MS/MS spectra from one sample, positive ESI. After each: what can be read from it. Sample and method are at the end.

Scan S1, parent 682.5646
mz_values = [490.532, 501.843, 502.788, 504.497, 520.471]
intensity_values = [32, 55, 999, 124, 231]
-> Likely inorganic or metal-containing ion. This scan alone may not settle the call. Retention 19.2 min.

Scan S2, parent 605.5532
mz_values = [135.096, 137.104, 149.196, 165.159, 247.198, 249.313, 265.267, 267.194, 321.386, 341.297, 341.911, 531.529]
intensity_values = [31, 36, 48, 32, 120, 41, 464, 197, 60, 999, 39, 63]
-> Ion formula probably C39H73O4+. This scan alone may not settle the call. Much of the strong signal is not assigned to this ion. Retention 19.3 min.

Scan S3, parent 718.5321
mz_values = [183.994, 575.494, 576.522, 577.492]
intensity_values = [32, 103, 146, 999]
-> Ion formula probably C39H75NO8P+. The selected precursor is its M+2 isotope peak. Retention 19.4 min.

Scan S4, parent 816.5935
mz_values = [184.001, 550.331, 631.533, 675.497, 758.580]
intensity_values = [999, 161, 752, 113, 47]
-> Ion formula probably C48H83NO7P+. This scan alone may not settle the call. Retention 19.5 min.
Annotated peaks: 550.331 C30H49NO6P+ | 184.001 C3H7NO6P+

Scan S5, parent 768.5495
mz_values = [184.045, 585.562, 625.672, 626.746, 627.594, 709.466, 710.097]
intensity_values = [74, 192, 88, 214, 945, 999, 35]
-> Ion formula probably C43H77NO8P+. The selected precursor is its M+2 isotope peak. Retention 19.6 min.

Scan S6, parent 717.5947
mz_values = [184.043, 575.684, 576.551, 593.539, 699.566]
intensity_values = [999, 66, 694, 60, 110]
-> Ion formula C40H82N2O6P+; adduct and structure open. This scan alone may not settle the call. Retention 19.6 min.

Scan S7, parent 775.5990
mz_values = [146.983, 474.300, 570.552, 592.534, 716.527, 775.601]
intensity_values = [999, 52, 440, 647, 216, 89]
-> Ion formula probably C42H84N2O8P+. This scan alone may not settle the call. Retention 19.6 min.
Annotated peaks: 775.601 C42H84N2O8P+ precursor | 716.527 C39H75NO8P+ | 592.534 C37H70NO4+ | 474.300 C24H45NO6P+

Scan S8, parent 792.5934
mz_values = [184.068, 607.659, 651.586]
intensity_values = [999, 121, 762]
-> Ion formula probably C46H83NO7P+. Much of the strong signal is not assigned to this ion. Retention 19.8 min.

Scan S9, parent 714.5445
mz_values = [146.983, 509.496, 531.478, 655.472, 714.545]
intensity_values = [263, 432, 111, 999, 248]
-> Likely the lipid PC O-30:0 (C38H78NO7P, [M+Na]+). Retention 19.8 min.
Annotated peaks: 714.545 C38H78NNaO7P+ precursor | 655.472 C35H69NaO7P+ | 531.478 C33H64NaO3+ | 509.496 C33H65O3+ | 146.983 C2H5NaO4P+

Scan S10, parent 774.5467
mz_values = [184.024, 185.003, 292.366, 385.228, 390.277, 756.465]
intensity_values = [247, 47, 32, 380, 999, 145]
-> Ion formula probably C45H77NO7P+. This scan alone may not settle the call. Retention 20.0 min.

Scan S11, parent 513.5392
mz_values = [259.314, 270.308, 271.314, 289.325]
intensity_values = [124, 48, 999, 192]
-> Likely inorganic or metal-containing ion. This scan alone may not settle the call. Retention 20.0 min.

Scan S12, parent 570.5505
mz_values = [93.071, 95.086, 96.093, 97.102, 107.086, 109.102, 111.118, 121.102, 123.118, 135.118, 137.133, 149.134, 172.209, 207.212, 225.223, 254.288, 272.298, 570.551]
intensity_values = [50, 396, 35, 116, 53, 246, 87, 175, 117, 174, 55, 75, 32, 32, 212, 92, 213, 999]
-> Fragments with one fitting formula: 149.134 C11H17+, 137.133 C10H17+, 135.118 C10H15+, 123.118 C9H15+, 121.102 C9H13+, 111.118 C8H15+, 109.102 C8H13+, 107.086 C8H11+, 97.102 C7H13+, 95.086 C7H11+, 93.071 C7H9+. Retention 20.1 min.

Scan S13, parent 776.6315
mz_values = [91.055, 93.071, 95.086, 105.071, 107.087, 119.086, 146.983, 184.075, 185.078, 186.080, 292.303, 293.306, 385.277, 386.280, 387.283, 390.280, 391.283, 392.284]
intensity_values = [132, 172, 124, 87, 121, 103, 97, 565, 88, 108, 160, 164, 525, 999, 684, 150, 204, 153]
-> Fragments with one fitting formula: 119.086 C9H11+, 107.087 C8H11+, 105.071 C8H9+, 95.086 C7H11+, 93.071 C7H9+, 91.055 C7H7+. Retention 20.1 min.

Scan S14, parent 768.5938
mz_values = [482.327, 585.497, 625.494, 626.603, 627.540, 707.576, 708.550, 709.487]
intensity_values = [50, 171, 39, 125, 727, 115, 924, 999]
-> Ion formula probably C44H83NO7P+. Retention 20.2 min.
Annotated peaks: 708.550 C42H77O6P+• | 707.576 C43H80O5P+ | 627.540 C41H71O4+ | 482.327 C23H49NO7P+

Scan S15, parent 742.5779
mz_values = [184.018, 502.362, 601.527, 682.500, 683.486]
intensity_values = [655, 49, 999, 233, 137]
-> Ion formula probably C42H81NO7P+. This scan alone may not settle the call. Retention 20.2 min.

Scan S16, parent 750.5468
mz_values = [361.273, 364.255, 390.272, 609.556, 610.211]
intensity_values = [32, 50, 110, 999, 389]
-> Ion formula probably C43H77NO7P+. Class: Glycerophospholipids. Retention 20.2 min.

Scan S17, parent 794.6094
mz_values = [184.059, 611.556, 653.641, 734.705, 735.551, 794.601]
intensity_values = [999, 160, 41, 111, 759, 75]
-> Ion formula probably C46H85NO7P+. This scan alone may not settle the call. Retention 20.2 min.

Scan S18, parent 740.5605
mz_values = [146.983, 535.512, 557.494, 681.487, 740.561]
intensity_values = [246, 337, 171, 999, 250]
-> Tentatively the lipid PC O-32:1 (C40H80NO7P, [M+Na]+). Retention 20.2 min.
Annotated peaks: 740.561 C40H80NNaO7P+ precursor | 681.487 C37H71NaO7P+ | 557.494 C35H66NaO3+ | 535.512 C35H67O3+ | 146.983 C2H5NaO4P+

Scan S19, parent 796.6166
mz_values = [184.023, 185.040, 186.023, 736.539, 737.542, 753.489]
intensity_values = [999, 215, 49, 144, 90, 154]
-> Ion formula probably C46H85NO7P+. The selected precursor is its M+2 isotope peak. Retention 20.3 min.

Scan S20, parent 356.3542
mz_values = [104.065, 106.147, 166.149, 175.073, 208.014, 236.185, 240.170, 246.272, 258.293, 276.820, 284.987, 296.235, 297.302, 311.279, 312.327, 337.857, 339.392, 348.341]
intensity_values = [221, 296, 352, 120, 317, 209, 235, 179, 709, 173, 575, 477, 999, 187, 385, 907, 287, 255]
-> Ion formula probably C22H46NO2+. Much of the strong signal is not assigned to this ion. Retention 20.3 min.

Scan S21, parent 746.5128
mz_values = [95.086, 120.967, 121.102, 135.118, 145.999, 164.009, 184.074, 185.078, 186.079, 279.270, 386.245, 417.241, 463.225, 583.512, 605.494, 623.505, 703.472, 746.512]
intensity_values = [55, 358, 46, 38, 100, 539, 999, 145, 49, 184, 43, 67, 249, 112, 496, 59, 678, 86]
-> Ion formula probably C41H74NNaO7P+. Class: Glycerophospholipids. Retention 20.4 min.
Annotated peaks: 746.512 C41H74NNaO7P+ precursor | 703.472 C39H69NaO7P+ | 583.512 C39H67O3+ | 463.225 C23H37NaO6P+ | 417.241 C19H39NaO6P+ | 386.245 C18H38NNaO4P+ | 279.270 C19H35O+ | 164.009 C2H8NNaO4P+ | 145.999 C2H6NNaO3P+ | 121.102 C9H13+ | 95.086 C7H11+

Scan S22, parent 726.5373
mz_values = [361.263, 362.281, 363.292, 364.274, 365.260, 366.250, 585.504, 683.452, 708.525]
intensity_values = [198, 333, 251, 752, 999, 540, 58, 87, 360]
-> Ion formula probably C41H75NO7P+. The selected precursor is its M+2 isotope peak. Retention 20.4 min.

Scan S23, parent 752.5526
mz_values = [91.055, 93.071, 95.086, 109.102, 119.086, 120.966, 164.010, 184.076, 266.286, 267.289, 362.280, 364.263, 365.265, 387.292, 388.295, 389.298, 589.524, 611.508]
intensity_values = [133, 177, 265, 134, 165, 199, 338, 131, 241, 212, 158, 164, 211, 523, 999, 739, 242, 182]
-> Fragments with one fitting formula: 119.086 C9H11+, 109.102 C8H13+, 95.086 C7H11+, 93.071 C7H9+, 91.055 C7H7+. Retention 20.5 min.

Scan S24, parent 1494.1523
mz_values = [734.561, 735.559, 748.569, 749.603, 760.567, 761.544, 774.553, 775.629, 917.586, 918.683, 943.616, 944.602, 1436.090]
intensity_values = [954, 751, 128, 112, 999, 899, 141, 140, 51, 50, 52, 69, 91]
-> Ion formula probably C80H164N2NaO16P2+. This ion alone may not settle the call. Much of the strong signal is not assigned to this ion. Retention 20.5 min.

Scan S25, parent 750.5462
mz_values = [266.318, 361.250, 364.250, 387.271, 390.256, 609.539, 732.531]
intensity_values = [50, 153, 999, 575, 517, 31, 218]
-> Ion formula C43H77NO7P+; adduct and structure open. Class: Glycerophospholipids. This scan alone may not settle the call. Retention 20.6 min.
Annotated peaks: 387.271 C28H35O+ | 364.250 C21H34NO4+

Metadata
Organism: Homo sapiens
MS platform: LTQ Orbitrap Velos
Preparation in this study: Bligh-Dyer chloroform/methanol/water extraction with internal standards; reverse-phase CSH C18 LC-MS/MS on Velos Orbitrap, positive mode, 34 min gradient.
Material: cells
Treatment: GFP plasmid
Strain: HEK293T
Time: 48 h
Project: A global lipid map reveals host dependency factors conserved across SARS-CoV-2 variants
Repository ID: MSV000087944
